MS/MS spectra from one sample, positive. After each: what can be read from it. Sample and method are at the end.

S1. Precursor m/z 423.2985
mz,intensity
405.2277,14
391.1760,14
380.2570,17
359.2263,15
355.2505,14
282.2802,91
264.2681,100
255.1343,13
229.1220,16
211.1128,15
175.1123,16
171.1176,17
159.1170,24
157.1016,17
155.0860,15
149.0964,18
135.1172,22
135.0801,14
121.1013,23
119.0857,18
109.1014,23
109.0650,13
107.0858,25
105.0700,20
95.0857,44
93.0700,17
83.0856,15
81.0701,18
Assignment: Fragments with one fitting formula: 171.1176 C13H15+, 159.1170 C12H15+, 155.0860 C12H11+, 149.0964 C10H13O+, 135.1172 C10H15+, 121.1013 C9H13+, 119.0857 C9H11+, 109.1014 C8H13+, 109.0650 C7H9O+, 107.0858 C8H11+, 105.0700 C8H9+, 95.0857 C7H11+, 93.0700 C7H9+, 83.0856 C6H11+, 81.0701 C6H9+. No formula scored well. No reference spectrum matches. Eluted at 534 s.

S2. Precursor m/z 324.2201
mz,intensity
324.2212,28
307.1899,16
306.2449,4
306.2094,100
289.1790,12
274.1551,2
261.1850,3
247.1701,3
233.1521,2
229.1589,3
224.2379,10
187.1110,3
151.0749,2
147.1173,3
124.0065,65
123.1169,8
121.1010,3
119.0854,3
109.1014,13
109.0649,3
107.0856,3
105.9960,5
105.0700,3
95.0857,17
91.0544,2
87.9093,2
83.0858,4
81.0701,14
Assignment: Fragments with one fitting formula: 123.1169 C9H15+, 109.1014 C8H13+, 95.0857 C7H11+, 81.0701 C6H9+. No formula scored well. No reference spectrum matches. Eluted at 535 s.

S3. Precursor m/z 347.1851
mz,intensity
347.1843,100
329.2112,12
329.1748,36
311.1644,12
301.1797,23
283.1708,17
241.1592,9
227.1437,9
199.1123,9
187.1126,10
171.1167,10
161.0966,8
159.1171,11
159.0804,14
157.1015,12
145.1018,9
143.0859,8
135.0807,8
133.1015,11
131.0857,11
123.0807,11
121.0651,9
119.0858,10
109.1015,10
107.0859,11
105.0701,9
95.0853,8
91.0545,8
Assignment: Fragments with one fitting formula: 171.1167 C13H15+, 159.1171 C12H15+, 143.0859 C11H11+, 135.0807 C9H11O+, 131.0857 C10H11+, 123.0807 C8H11O+, 121.0651 C8H9O+, 119.0858 C9H11+, 109.1015 C8H13+, 107.0859 C8H11+, 105.0701 C8H9+, 95.0853 C7H11+, 91.0545 C7H7+. Commonly read as 91.0545 (benzyl or tropylium), though other structures fit. No formula scored well. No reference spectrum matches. Eluted at 535 s.

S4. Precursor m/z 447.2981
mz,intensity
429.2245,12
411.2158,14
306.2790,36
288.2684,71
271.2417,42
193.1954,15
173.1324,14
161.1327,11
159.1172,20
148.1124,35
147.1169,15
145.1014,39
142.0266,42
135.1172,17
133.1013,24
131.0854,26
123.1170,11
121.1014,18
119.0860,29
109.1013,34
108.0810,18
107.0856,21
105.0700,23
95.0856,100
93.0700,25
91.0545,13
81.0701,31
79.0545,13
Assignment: Fragments with one fitting formula: 173.1324 C13H17+, 161.1327 C12H17+, 159.1172 C12H15+, 148.1124 C10H14N+, 147.1169 C11H15+, 135.1172 C10H15+, 131.0854 C10H11+, 123.1170 C9H15+, 121.1014 C9H13+, 119.0860 C9H11+, 109.1013 C8H13+, 108.0810 C7H10N+, 107.0856 C8H11+, 105.0700 C8H9+, 95.0856 C7H11+, 93.0700 C7H9+, 91.0545 C7H7+, 81.0701 C6H9+, 79.0545 C6H7+. No formula scored well. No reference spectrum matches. Eluted at 538 s.

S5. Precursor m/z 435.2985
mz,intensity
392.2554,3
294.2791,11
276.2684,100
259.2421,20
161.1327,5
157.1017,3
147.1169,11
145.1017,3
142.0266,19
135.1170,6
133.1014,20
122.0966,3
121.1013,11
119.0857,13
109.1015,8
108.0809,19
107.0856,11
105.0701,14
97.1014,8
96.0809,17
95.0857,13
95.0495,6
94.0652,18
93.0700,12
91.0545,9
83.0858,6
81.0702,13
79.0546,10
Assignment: Fragments with one fitting formula: 161.1327 C12H17+, 147.1169 C11H15+, 135.1170 C10H15+, 121.1013 C9H13+, 119.0857 C9H11+, 109.1015 C8H13+, 108.0809 C7H10N+, 107.0856 C8H11+, 105.0701 C8H9+, 97.1014 C7H13+, 96.0809 C6H10N+, 95.0857 C7H11+, 95.0495 C6H7O+, 94.0652 C6H8N+, 93.0700 C7H9+, 91.0545 C7H7+, 83.0858 C6H11+, 81.0702 C6H9+, 79.0546 C6H7+. No formula scored well. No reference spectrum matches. Eluted at 538 s.

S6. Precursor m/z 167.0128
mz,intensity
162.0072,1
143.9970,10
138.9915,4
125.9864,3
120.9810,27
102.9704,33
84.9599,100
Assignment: Likely inorganic or metal-containing ion. Eluted at 539 s.

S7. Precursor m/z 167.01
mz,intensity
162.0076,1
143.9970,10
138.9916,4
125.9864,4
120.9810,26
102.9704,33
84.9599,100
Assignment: Probably not a sample metabolite as such: calcium adduct ion, CaC3H8N2O2Na+. Eluted at 544 s.

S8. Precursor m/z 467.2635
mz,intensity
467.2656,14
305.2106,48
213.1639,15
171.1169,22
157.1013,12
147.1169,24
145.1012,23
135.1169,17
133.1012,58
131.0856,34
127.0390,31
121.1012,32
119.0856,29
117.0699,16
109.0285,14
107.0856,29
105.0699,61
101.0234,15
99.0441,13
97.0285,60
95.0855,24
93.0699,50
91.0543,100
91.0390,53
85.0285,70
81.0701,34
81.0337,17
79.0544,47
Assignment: Fragments with one fitting formula: 171.1169 C13H15+, 147.1169 C11H15+, 135.1169 C10H15+, 131.0856 C10H11+, 127.0390 C6H7O3+, 121.1012 C9H13+, 119.0856 C9H11+, 117.0699 C9H9+, 109.0285 C6H5O2+, 107.0856 C8H11+, 105.0699 C8H9+, 101.0234 C4H5O3+, 99.0441 C5H7O2+, 97.0285 C5H5O2+, 95.0855 C7H11+, 93.0699 C7H9+, 91.0543 C7H7+, 91.0390 C3H7O3+, 85.0285 C4H5O2+, 81.0701 C6H9+, 81.0337 C5H5O+, 79.0544 C6H7+. Commonly read as 91.0543 (benzyl or tropylium), though other structures fit. No formula scored well. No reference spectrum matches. Eluted at 548 s.

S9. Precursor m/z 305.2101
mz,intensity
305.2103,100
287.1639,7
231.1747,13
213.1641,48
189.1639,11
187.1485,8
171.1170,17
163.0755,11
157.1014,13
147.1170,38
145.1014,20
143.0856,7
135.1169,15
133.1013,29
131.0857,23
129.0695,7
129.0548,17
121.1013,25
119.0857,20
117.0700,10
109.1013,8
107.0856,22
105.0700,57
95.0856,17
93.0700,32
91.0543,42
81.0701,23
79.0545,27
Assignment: Fragments with one fitting formula: 171.1170 C13H15+, 147.1170 C11H15+, 143.0856 C11H11+, 135.1169 C10H15+, 131.0857 C10H11+, 129.0695 C10H9+, 129.0548 C6H9O3+, 121.1013 C9H13+, 119.0857 C9H11+, 117.0700 C9H9+, 109.1013 C8H13+, 107.0856 C8H11+, 105.0700 C8H9+, 95.0856 C7H11+, 93.0700 C7H9+, 91.0543 C7H7+, 81.0701 C6H9+, 79.0545 C6H7+. Commonly read as 91.0543 (benzyl or tropylium), though other structures fit. No formula scored well. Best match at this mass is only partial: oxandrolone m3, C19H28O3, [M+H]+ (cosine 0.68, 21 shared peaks). Eluted at 549 s.

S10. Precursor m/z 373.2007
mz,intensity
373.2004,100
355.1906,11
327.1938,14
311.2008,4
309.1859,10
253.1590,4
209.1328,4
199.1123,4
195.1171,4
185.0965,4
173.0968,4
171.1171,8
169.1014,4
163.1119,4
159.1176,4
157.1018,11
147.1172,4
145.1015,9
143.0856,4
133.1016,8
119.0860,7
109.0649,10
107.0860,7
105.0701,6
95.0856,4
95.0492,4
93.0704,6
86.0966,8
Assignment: Fragments with one fitting formula: 171.1171 C13H15+, 169.1014 C13H13+, 163.1119 C11H15O+, 159.1176 C12H15+, 147.1172 C11H15+, 143.0856 C11H11+, 119.0860 C9H11+, 109.0649 C7H9O+, 107.0860 C8H11+, 105.0701 C8H9+, 95.0856 C7H11+, 95.0492 C6H7O+, 93.0704 C7H9+, 86.0966 C5H12N+. Commonly read as 86.0966 (leucine or isoleucine immonium), though other structures fit. No formula scored well. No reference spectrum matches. Eluted at 553 s.

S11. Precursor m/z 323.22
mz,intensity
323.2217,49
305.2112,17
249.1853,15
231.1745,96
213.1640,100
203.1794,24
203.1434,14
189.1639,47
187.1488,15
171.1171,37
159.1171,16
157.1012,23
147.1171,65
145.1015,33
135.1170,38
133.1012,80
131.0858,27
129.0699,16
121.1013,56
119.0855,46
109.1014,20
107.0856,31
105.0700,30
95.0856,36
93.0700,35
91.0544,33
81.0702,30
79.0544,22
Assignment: Fragments with one fitting formula: 159.1171 C12H15+, 147.1171 C11H15+, 135.1170 C10H15+, 131.0858 C10H11+, 121.1013 C9H13+, 119.0855 C9H11+, 109.1014 C8H13+, 107.0856 C8H11+, 105.0700 C8H9+, 95.0856 C7H11+, 93.0700 C7H9+, 91.0544 C7H7+, 81.0702 C6H9+, 79.0544 C6H7+. Commonly read as 91.0544 (benzyl or tropylium), though other structures fit. No formula scored well. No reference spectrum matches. Eluted at 553 s.

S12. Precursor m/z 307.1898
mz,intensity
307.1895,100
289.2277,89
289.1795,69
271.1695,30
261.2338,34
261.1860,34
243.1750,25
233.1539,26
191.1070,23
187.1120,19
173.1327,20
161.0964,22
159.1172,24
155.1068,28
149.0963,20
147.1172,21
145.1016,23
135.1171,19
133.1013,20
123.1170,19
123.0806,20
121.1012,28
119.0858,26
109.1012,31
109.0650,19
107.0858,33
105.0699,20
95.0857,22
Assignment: Fragments with one fitting formula: 173.1327 C13H17+, 159.1172 C12H15+, 155.1068 C9H15O2+, 149.0963 C10H13O+, 147.1172 C11H15+, 135.1171 C10H15+, 123.1170 C9H15+, 123.0806 C8H11O+, 121.1012 C9H13+, 119.0858 C9H11+, 109.1012 C8H13+, 109.0650 C7H9O+, 107.0858 C8H11+, 105.0699 C8H9+, 95.0857 C7H11+. No formula scored well. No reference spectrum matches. Eluted at 554 s.

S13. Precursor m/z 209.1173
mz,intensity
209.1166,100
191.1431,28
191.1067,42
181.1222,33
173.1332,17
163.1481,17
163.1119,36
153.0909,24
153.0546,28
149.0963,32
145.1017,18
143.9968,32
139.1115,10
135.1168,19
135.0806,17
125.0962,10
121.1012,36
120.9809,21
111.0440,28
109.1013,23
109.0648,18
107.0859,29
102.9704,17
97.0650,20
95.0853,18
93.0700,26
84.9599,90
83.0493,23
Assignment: Fragments with one fitting formula: 163.1119 C11H15O+, 153.0546 C8H9O3+, 149.0963 C10H13O+, 135.1168 C10H15+, 135.0806 C9H11O+, 125.0962 C8H13O+, 121.1012 C9H13+, 111.0440 C6H7O2+, 109.1013 C8H13+, 109.0648 C7H9O+, 107.0859 C8H11+, 97.0650 C6H9O+, 95.0853 C7H11+, 93.0700 C7H9+, 83.0493 C5H7O+. No formula scored well. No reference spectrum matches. Eluted at 555 s.

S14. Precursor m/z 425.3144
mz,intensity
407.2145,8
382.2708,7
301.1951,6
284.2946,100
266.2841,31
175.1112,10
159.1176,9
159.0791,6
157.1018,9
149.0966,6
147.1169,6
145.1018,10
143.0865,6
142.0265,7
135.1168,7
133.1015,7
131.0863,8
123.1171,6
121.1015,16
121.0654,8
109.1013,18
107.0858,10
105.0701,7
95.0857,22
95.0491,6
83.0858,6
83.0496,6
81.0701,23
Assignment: Fragments with one fitting formula: 159.1176 C12H15+, 149.0966 C10H13O+, 147.1169 C11H15+, 135.1168 C10H15+, 131.0863 C10H11+, 123.1171 C9H15+, 121.1015 C9H13+, 121.0654 C8H9O+, 109.1013 C8H13+, 107.0858 C8H11+, 105.0701 C8H9+, 95.0857 C7H11+, 95.0491 C6H7O+, 83.0858 C6H11+, 83.0496 C5H7O+, 81.0701 C6H9+. No formula scored well. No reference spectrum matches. Eluted at 556 s.

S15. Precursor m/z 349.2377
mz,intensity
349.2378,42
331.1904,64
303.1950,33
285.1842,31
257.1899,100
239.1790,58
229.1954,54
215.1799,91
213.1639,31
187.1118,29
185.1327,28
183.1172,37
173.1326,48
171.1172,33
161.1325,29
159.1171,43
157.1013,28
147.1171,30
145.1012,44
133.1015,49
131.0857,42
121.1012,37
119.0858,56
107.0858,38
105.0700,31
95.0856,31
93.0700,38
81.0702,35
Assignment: Fragments with one fitting formula: 173.1326 C13H17+, 171.1172 C13H15+, 161.1325 C12H17+, 159.1171 C12H15+, 147.1171 C11H15+, 131.0857 C10H11+, 121.1012 C9H13+, 119.0858 C9H11+, 107.0858 C8H11+, 105.0700 C8H9+, 95.0856 C7H11+, 93.0700 C7H9+, 81.0702 C6H9+. No formula scored well. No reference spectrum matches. Eluted at 556 s.

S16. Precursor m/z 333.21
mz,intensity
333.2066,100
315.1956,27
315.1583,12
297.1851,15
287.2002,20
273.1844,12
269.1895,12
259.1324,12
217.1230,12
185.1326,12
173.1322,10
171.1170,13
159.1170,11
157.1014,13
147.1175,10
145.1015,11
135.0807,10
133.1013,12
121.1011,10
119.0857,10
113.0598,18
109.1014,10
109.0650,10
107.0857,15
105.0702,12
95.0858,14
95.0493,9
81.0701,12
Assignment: Fragments with one fitting formula: 173.1322 C13H17+, 171.1170 C13H15+, 159.1170 C12H15+, 147.1175 C11H15+, 121.1011 C9H13+, 119.0857 C9H11+, 113.0598 C6H9O2+, 109.1014 C8H13+, 109.0650 C7H9O+, 107.0857 C8H11+, 105.0702 C8H9+, 95.0858 C7H11+, 95.0493 C6H7O+, 81.0701 C6H9+. No formula scored well. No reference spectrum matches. Eluted at 556 s.

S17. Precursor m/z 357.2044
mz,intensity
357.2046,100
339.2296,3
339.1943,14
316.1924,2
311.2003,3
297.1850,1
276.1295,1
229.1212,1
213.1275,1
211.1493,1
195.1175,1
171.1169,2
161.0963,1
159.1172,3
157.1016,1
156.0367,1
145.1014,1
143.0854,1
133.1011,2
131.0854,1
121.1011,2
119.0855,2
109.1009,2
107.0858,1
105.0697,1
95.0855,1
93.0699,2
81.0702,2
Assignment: Fragments with one fitting formula: 171.1169 C13H15+, 159.1172 C12H15+, 143.0854 C11H11+, 131.0854 C10H11+, 121.1011 C9H13+, 119.0855 C9H11+, 109.1009 C8H13+, 107.0858 C8H11+, 105.0697 C8H9+, 95.0855 C7H11+, 93.0699 C7H9+, 81.0702 C6H9+. No formula scored well. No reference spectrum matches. Eluted at 557 s.

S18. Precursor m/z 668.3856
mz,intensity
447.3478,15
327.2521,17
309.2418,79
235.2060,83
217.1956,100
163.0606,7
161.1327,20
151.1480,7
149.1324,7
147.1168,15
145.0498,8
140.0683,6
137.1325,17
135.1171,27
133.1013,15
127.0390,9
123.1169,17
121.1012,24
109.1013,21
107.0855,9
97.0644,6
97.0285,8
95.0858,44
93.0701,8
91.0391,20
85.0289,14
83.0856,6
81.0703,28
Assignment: Fragments with one fitting formula: 161.1327 C12H17+, 151.1480 C11H19+, 149.1324 C11H17+, 147.1168 C11H15+, 145.0498 C6H9O4+, 137.1325 C10H17+, 135.1171 C10H15+, 127.0390 C6H7O3+, 123.1169 C9H15+, 121.1012 C9H13+, 109.1013 C8H13+, 107.0855 C8H11+, 97.0285 C5H5O2+, 95.0858 C7H11+, 93.0701 C7H9+, 91.0391 C3H7O3+, 85.0289 C4H5O2+, 83.0856 C6H11+, 81.0703 C6H9+. No formula scored well. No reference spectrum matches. Eluted at 558 s.

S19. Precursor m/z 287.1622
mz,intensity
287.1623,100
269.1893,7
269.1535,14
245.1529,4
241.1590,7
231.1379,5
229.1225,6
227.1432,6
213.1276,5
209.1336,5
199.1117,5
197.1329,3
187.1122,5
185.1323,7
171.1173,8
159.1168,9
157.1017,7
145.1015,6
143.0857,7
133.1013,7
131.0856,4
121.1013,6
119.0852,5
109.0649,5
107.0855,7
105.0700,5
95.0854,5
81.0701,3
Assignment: Fragments with one fitting formula: 159.1168 C12H15+, 131.0856 C10H11+, 121.1013 C9H13+, 119.0852 C9H11+, 109.0649 C7H9O+, 107.0855 C8H11+, 105.0700 C8H9+, 95.0854 C7H11+, 81.0701 C6H9+. No formula scored well. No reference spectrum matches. Eluted at 562 s.

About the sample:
Source given for the study: environmental samples
MS platform: Q Exactive
Sample: latitude and longitude as deposited: 34.85 N, 121.47 W; extract: PPL solid-phase extraction, methanol elution; method: C18 reverse phase, positive ESI, Q Exactive; material: seawater dissolved organic matter
Data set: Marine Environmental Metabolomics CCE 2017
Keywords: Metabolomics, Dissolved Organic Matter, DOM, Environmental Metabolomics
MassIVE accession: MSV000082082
